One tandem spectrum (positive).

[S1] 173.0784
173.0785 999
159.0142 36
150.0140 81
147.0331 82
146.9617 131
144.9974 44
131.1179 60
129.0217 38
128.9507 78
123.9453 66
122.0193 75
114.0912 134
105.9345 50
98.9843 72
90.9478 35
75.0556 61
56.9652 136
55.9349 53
Reads as inorganic or metal-containing ion. A better scan would help confirm this. Confidence 0.78. Retention time: 0.4 min.

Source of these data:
Source given for the study: environmental samples
Mass spectrometer: Q Exactive
Study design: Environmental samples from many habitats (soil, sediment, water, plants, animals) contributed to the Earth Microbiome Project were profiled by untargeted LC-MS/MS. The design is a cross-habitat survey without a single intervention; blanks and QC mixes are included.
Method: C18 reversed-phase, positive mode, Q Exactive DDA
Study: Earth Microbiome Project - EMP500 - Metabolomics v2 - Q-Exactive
